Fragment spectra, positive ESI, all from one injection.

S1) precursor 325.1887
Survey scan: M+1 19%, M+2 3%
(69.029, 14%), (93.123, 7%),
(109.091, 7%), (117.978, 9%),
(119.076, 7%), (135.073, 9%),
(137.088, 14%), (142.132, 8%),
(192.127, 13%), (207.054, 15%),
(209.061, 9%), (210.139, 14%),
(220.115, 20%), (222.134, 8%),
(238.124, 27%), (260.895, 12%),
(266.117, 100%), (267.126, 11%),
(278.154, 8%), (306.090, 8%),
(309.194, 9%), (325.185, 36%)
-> Losses from the precursor: C3H9N to 266.117. Candidate ion formulas, none certain: C20H25N2O2+ (51% of fragment height). RT 609 s. CE 15.

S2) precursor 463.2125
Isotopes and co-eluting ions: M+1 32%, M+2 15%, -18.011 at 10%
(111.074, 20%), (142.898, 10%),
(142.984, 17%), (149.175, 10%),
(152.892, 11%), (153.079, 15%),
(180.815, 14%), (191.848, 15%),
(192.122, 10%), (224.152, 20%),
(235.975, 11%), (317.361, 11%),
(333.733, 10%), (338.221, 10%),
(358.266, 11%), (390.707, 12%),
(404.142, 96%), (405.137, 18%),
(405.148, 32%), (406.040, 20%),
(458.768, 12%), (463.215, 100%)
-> Losses from the precursor: C3H9N to 404.142. RT 652 s. CE 15.

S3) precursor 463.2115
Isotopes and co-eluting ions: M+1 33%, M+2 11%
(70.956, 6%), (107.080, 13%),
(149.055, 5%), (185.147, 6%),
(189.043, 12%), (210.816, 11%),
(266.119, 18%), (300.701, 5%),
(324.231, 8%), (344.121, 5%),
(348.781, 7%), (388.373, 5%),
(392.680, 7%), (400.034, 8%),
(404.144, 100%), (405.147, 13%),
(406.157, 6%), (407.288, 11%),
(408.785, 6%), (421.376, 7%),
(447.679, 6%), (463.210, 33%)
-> Not annotated. RT 705 s. CE 15.

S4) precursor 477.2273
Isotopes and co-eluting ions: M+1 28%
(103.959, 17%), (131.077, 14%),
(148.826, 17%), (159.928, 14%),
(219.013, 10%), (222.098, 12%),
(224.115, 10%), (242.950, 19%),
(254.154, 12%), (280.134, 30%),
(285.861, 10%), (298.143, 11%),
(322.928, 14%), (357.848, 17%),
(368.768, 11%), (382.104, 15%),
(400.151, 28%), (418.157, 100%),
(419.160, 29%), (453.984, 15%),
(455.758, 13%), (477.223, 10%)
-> Losses from the precursor: C3H9N to 418.157. RT 632 s. CE 15.

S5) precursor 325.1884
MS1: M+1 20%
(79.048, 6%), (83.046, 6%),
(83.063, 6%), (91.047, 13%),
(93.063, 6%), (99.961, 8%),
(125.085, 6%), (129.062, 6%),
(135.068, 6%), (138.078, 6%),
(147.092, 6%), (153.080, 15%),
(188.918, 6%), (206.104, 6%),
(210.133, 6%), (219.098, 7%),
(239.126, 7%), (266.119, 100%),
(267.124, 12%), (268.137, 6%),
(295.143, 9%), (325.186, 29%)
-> Candidate ion formulas, none certain: C20H25N2O2+ (47% of fragment height). RT 662 s. CE 15.

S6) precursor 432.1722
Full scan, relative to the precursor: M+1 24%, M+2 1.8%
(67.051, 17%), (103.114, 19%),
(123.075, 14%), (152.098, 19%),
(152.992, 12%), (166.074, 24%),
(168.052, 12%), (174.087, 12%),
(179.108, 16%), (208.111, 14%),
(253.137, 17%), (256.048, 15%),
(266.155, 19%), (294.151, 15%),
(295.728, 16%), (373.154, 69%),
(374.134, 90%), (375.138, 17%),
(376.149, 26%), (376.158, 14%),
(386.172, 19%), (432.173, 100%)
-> Candidate ion formulas, none certain: C21H26N3O7+ (82% of fragment height). RT 715 s. CE 15.

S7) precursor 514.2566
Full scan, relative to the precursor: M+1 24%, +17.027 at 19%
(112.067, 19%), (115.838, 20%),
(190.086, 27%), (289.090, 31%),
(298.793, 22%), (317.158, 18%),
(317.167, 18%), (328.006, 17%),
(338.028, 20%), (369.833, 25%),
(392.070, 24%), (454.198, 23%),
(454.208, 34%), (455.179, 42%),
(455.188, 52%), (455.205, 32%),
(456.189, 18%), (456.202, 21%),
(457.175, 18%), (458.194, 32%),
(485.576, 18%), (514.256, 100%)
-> Losses from the precursor: C4H8 to 458.194, C3H9N to 455.179. RT 678 s. CE 15.

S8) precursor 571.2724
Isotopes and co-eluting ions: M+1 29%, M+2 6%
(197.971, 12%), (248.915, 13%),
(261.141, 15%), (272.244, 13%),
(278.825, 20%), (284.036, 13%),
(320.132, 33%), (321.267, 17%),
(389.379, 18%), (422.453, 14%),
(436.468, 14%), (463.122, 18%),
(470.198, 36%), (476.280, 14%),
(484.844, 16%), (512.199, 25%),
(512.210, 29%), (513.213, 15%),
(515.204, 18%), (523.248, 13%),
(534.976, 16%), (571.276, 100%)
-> Losses from the precursor: C4H8 to 515.204, C3H9N to 512.199. RT 704 s. CE 15.

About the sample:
Mass spectrometer: Waters SYNAPT G2-S
